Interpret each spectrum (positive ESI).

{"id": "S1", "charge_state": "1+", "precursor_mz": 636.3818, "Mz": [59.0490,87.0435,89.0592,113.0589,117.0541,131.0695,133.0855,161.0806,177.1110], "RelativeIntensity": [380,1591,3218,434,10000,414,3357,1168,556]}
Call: Likely COC(=O)COCCOCCOCCOCCOCCOCCOCCOCCOCCOCCOCCOCCO (C27H54O15, [M+NH4]+). Likely class: Carboxylic acids and derivatives. It comes off at 284 s.
Peak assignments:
177.1110 C8H17O4+
161.0806 C7H13O4+
133.0855 C6H13O3+
131.0695 C6H11O3+
117.0541 C5H9O3+
113.0589 C6H9O2+
89.0592 C4H9O2+
87.0435 C4H7O2+
Candidates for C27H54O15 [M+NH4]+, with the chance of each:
COC(=O)COCCOCCOCCOCCOCCOCCOCCOCCOCCOCCOCCOCCO, p=0.73
O=C(O)CCOCCOCCOCCOCCOCCOCCOCCOCCOCCOCCOCCOCCO, p=0.06
something else, p=0.21

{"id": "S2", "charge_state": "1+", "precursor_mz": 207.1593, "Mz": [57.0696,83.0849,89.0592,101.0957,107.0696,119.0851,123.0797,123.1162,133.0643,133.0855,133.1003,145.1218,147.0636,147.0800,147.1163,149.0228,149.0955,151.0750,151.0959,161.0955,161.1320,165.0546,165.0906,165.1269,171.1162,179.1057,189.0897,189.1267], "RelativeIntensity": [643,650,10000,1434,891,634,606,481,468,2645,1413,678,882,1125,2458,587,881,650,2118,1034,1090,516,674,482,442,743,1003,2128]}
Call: [M+H]+ of C10H22O4; a weak lead is Triethylene glycol monobutyl ether, CCCCOCCOCCOCCO or something close to it. Likely class: Organooxygen compounds. It comes off at 287 s.
Peak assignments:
151.0959 C6H15O4+ (loss of C4H8)
145.1218 C8H17O2+ (loss of C2H6O2)
133.0855 C6H13O3+ (loss of C4H10O)
123.1162 C9H15+ (loss of CH8O4)
123.0797 C8H11O+ (loss of C2H12O3)
119.0851 C9H11+ (loss of CH12O4)
107.0696 C4H11O3+
101.0957 C6H13O+
89.0592 C4H9O2+
83.0849 C6H11+
57.0696 C4H9+

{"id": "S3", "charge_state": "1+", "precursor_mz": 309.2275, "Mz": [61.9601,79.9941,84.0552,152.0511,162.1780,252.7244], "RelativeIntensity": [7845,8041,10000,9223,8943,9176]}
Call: Ion formula probably C15H33O6+. A better scan would help confirm this. It comes off at 296 s.

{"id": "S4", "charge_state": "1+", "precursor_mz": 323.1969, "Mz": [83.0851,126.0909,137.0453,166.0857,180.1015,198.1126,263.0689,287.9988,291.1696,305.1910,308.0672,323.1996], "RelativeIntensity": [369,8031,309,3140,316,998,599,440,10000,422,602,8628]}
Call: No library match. Candidate ion formulas, none certain: C17H27N2O4+ (64% of fragment height). If C17H27N2O4+: assigned ions: 291.1696 C16H23N2O3+, 198.1126 C10H16NO3+, 166.0857 C9H12NO2+, 126.0909 C7H12NO+. Mass differences fit CH4O to 291.1696. It comes off at 307 s.

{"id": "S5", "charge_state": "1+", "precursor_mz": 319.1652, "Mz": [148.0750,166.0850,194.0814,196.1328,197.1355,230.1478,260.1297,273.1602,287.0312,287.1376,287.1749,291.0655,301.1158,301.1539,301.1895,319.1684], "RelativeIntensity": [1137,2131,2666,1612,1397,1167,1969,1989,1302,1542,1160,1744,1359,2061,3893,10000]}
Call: The ion is C17H23N2O4+. A better scan would help confirm this. It comes off at 310 s.

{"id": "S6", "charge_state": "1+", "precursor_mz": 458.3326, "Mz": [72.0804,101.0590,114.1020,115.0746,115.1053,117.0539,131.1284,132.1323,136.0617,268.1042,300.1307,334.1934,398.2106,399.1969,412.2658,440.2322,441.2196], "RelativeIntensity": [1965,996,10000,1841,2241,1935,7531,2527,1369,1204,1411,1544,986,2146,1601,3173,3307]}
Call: The ion is C21H48NO9+. A better scan would help confirm this. It comes off at 323 s.

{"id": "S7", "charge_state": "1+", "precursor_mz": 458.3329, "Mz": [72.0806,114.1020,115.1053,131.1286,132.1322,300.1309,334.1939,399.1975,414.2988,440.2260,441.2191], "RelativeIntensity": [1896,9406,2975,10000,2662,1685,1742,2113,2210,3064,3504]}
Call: Ion formula probably C21H48NO9+. A better scan would help confirm this. It comes off at 325 s.

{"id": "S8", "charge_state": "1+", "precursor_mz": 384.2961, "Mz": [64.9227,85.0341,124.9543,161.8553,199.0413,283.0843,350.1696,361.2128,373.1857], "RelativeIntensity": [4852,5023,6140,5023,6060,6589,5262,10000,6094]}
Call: The ion is C18H42NO7+. A better scan would help confirm this. It comes off at 330 s.

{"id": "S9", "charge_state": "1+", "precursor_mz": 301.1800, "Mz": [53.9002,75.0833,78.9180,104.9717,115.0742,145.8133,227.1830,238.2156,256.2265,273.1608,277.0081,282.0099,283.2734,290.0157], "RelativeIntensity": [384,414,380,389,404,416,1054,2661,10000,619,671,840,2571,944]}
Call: Ion formula probably C19H25O3+. A better scan would help confirm this. It comes off at 337 s.

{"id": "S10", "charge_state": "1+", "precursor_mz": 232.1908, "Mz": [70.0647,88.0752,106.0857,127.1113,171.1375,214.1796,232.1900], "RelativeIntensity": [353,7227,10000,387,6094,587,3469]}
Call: Likely N,N-bis(2-hydroxyethyl)octanamide, CCCCCCCC(=O)N(CCO)CCO (C12H25NO3, [M+H]+). Likely class: Fatty Acyls. It comes off at 342 s.
Peak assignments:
232.1900 C12H26NO3+ (precursor)
214.1796 C12H24NO2+ (loss of H2O)
171.1375 C10H19O2+ (loss of C2H7NO)
106.0857 C4H12NO2+
88.0752 C4H10NO+
Candidates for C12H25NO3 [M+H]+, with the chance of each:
N,N-bis(2-hydroxyethyl)octanamide, CCCCCCCC(=O)N(CCO)CCO, p=0.78
something else, p=0.22

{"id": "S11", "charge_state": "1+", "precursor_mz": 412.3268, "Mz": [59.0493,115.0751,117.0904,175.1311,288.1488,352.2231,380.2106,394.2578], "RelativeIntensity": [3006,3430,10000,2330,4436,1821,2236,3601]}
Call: Likely formula C20H42O7 ([M+NH4]+, ion C20H46NO7+). Likely class: Organooxygen compounds. A better scan would help confirm this. It comes off at 346 s.
Peak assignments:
117.0904 C6H13O2+
115.0751 C6H11O2+
59.0493 C3H7O+
Candidates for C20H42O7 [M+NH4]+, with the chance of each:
CCOC(C)COC(C)COC(C)COC(C)COC(C)COC(C)CO, p=0.35
CCOCC(C)OCC(C)OCC(C)OCC(C)OCC(C)OCC(C)O, p=0.22
something else, p=0.43

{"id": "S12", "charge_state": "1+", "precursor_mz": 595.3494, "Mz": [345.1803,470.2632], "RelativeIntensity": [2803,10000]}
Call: Ion formula probably C33H47N4O6+. It comes off at 354 s.
Peak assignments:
470.2632 C26H36N3O5+
345.1803 C19H25N2O4+

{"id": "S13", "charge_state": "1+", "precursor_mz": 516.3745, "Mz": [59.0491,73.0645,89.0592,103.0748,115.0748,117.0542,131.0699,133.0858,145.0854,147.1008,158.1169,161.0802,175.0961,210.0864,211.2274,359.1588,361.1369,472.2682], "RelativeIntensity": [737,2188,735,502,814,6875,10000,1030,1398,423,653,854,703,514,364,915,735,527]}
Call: Likely formula C24H50O10 ([M+NH4]+, ion C24H54NO10+). Likely class: Organooxygen compounds. It comes off at 354 s.
Peak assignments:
175.0961 C8H15O4+
161.0802 C7H13O4+
158.1169 C8H16NO2+
147.1008 C7H15O3+
145.0854 C7H13O3+
133.0858 C6H13O3+
131.0699 C6H11O3+
117.0542 C5H9O3+
115.0748 C6H11O2+
103.0748 C5H11O2+
89.0592 C4H9O2+
73.0645 C4H9O+
59.0491 C3H7O+

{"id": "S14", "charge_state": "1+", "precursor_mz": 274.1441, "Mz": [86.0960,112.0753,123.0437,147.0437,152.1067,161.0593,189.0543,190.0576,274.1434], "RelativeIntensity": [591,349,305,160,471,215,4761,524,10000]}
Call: Tentatively O=C(C=CC=Cc1ccc(O)c(O)c1)N1CCCCC1 (C16H19NO3, [M+H]+). Likely class: Piperidines. It comes off at 361 s.
Peak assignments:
274.1434 C16H20NO3+ (precursor)
189.0543 C11H9O3+ (loss of C5H11N)
161.0593 C10H9O2+
152.1067 C9H14NO+
123.0437 C7H7O2+
112.0753 C6H10NO+
86.0960 C5H12N+
Candidates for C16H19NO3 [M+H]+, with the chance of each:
O=C(C=CC=Cc1ccc(O)c(O)c1)N1CCCCC1, p=0.66
something else, p=0.34

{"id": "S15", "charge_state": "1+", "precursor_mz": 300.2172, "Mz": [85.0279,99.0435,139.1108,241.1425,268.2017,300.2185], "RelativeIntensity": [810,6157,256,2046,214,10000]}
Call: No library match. Candidate ion formulas, none certain: C16H30NO4+ (71% of fragment height). Top candidate: [M+H]+ of C16H29NO4. If C16H30NO4+: assigned ions: 241.1425 C13H21O4+, 139.1108 C9H15O+, 99.0435 C5H7O2+, 85.0279 C4H5O2+. Mass differences fit C3H9N to 241.1425. It comes off at 366 s.

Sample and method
Source given for the study: environmental samples
Acquired on: LTQ Orbitrap Elite
Method: LC-MS/MS positive mode, LTQ Orbitrap Elite
Site: Tijuana River
Setting: river water (Tijuana River)
Latitude and longitude as deposited: 32.55 N, 117.08 W
Material: seawater or river water
Extract: PPL solid-phase extraction
Project: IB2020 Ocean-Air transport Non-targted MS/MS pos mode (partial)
Tags: Non-targted MS/MS, DOM, Aerosols, Anthropogenic pollution
